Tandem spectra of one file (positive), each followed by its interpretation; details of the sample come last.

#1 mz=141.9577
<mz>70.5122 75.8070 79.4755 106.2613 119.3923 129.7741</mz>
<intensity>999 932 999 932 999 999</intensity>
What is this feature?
Reads as inorganic or metal-containing ion. This scan alone may not settle the call. (p = 0.77). Elutes at 844 s. Collision energy 10.

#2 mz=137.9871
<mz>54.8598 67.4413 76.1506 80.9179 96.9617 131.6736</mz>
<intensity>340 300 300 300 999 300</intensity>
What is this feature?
Reads as inorganic or metal-containing ion. This scan alone may not settle the call. (p = 0.78). Elutes at 841 s. Collision energy 10.

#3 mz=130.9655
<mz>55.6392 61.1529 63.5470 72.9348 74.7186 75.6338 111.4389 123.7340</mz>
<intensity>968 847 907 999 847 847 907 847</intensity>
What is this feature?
Reads as inorganic or metal-containing ion. This scan alone may not settle the call. (p = 0.77). Elutes at 847 s. Collision energy 10.

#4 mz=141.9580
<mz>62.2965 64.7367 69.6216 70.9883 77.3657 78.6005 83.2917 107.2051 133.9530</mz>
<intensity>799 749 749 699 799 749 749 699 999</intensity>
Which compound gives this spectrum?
Reads as inorganic or metal-containing ion. This scan alone may not settle the call. (p = 0.78). Elutes at 831 s. Collision energy 10.

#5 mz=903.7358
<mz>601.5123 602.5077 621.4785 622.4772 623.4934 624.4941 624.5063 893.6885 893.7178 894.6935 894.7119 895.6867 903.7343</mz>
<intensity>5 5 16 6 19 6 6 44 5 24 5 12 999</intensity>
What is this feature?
The ion is C57H100NaO6+. This scan alone may not settle the call. Elutes at 768 s. Collision energy 10.

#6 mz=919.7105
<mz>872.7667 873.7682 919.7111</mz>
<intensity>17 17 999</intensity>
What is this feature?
Ion formula probably C57H100KO6+. Another ion of the same compound would help confirm this. Elutes at 807 s. Collision energy 10.

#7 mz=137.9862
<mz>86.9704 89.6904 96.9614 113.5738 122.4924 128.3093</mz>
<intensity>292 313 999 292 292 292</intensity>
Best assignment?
Reads as inorganic or metal-containing ion. This scan alone may not settle the call. (p = 0.78). Elutes at 847 s. Collision energy 10.

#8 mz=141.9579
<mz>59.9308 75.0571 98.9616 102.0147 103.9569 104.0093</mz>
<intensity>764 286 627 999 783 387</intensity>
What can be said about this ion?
Reads as inorganic or metal-containing ion. (p = 0.80). Elutes at 834 s. Collision energy 10.

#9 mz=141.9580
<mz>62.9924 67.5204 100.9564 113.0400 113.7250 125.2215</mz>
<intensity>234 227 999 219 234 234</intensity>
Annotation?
Reads as inorganic or metal-containing ion. This scan alone may not settle the call. (p = 0.78). Elutes at 838 s. Collision energy 10.

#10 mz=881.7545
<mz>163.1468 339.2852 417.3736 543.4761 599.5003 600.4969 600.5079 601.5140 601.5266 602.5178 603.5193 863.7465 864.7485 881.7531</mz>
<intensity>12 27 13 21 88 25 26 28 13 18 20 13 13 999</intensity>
<assignment>"C12H19+" "" "C28H49O2+" "C36H63O3+" "C39H67O4+" "" "C39H68O4+•" "C39H69O4+" "" "" "" "C57H99O5+ (H2O lost)" "C57H100O5+•" "C57H101O6+ (precursor)"</assignment>
Which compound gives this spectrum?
Ion formula probably C57H101O6+. Elutes at 807 s. Collision energy 10.

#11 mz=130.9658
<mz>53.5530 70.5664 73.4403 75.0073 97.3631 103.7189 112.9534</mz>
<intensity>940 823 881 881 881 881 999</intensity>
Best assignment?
Reads as inorganic or metal-containing ion. This scan alone may not settle the call. (p = 0.75). Elutes at 838 s. Collision energy 10.

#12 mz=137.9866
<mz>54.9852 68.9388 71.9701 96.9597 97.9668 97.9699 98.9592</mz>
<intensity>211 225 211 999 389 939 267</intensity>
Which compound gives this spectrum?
Reads as inorganic or metal-containing ion. This scan alone may not settle the call. (p = 0.78). Elutes at 836 s. Collision energy 10.

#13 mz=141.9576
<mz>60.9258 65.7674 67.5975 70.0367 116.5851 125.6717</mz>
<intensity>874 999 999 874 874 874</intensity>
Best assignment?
Reads as inorganic or metal-containing ion. This scan alone may not settle the call. (p = 0.76). Elutes at 847 s. Collision energy 10.

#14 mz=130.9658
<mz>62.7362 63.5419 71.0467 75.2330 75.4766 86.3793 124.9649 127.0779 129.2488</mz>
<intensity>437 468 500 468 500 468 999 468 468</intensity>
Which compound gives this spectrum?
Reads as inorganic or metal-containing ion. This scan alone may not settle the call. (p = 0.68). Elutes at 848 s. Collision energy 10.

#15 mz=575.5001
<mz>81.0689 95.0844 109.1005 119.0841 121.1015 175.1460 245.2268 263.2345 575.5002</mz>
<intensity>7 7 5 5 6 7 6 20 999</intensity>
<assignment>"C6H9+" "C7H11+" "C8H13+" "C9H11+" "C9H13+" "" "C18H29+" "C18H31O+" "C37H67O4+ (precursor)"</assignment>
Best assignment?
Ion formula probably C37H67O4+. (p = 0.56). Elutes at 805 s. Collision energy 10.

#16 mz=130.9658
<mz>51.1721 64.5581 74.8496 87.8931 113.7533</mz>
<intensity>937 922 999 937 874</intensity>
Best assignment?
Reads as inorganic or metal-containing ion. This scan alone may not settle the call. (p = 0.72). Elutes at 843 s. Collision energy 10.

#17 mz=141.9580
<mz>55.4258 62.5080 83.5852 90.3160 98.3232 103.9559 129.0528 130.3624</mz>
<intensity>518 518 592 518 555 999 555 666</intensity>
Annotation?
Reads as inorganic or metal-containing ion. This scan alone may not settle the call. (p = 0.78). Elutes at 843 s. Collision energy 10.

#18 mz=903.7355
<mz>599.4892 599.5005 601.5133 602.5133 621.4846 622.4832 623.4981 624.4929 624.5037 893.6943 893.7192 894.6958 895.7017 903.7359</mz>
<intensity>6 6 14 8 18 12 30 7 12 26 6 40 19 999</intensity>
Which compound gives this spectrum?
Ion formula probably C57H100NaO6+. Elutes at 811 s. Collision energy 10.

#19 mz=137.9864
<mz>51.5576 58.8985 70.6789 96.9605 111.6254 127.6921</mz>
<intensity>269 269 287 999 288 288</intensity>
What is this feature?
Reads as inorganic or metal-containing ion. This scan alone may not settle the call. (p = 0.77). Elutes at 846 s. Collision energy 10.

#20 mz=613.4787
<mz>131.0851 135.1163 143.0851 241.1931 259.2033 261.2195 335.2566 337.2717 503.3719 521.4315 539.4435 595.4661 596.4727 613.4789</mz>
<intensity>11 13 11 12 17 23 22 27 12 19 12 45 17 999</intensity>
<assignment>"C10H11+" "C10H15+" "C11H11+" "C18H25+" "C18H27O+" "C18H29O+" "C21H35O3+" "C21H37O3+" "C31H51O5+" "C36H57O2+ (C3H8O3 lost)" "C36H59O3+ (C3H6O2 lost)" "C39H63O4+ (H2O lost)" "" "C39H65O5+ (precursor)"</assignment>
Annotation?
C39H65O5+; most likely C39H64O5 as [M+H]+. No structure assigned. Likely class: Glycerolipids. (p = 0.89). Elutes at 784 s. Collision energy 10.

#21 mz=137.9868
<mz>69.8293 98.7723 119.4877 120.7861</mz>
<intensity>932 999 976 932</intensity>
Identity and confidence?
Reads as inorganic or metal-containing ion. This scan alone may not settle the call. (p = 0.77). Elutes at 842 s. Collision energy 10.

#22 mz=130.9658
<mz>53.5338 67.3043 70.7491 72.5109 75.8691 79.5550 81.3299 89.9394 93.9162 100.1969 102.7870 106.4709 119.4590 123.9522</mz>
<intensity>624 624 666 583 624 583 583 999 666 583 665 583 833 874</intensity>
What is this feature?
Reads as inorganic or metal-containing ion. This scan alone may not settle the call. (p = 0.72). Elutes at 842 s. Collision energy 10.

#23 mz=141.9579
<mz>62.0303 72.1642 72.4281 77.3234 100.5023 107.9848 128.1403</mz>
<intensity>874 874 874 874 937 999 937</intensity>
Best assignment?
Reads as inorganic or metal-containing ion. This scan alone may not settle the call. (p = 0.78). Elutes at 833 s. Collision energy 10.

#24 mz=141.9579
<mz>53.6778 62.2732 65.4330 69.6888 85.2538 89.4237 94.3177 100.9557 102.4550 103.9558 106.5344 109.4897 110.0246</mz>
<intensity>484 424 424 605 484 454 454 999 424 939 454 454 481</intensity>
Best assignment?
Reads as inorganic or metal-containing ion. This scan alone may not settle the call. (p = 0.78). Elutes at 841 s. Collision energy 10.

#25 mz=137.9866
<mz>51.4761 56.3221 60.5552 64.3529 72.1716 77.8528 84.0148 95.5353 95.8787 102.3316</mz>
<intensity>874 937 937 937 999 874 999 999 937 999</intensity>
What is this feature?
Reads as inorganic or metal-containing ion. This scan alone may not settle the call. (p = 0.70). Elutes at 835 s. Collision energy 10.

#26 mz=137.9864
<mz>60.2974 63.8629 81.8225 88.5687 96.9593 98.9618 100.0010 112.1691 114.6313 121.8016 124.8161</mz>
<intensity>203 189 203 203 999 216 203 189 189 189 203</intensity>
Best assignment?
Reads as inorganic or metal-containing ion. This scan alone may not settle the call. (p = 0.78). Elutes at 848 s. Collision energy 10.

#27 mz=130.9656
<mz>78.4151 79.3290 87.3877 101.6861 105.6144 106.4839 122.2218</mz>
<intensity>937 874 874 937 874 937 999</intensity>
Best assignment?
Reads as inorganic or metal-containing ion. This scan alone may not settle the call. (p = 0.78). Elutes at 850 s. Collision energy 10.

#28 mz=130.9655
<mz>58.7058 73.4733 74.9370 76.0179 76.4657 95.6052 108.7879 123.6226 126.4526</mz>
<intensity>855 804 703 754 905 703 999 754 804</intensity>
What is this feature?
Reads as inorganic or metal-containing ion. This scan alone may not settle the call. (p = 0.76). Elutes at 849 s. Collision energy 10.

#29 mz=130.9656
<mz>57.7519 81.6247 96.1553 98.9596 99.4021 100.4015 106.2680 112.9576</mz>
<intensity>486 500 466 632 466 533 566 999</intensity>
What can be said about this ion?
Reads as inorganic or metal-containing ion. This scan alone may not settle the call. (p = 0.78). Elutes at 840 s. Collision energy 10.

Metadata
Mass spectrometer: Waters SYNAPT G2-S
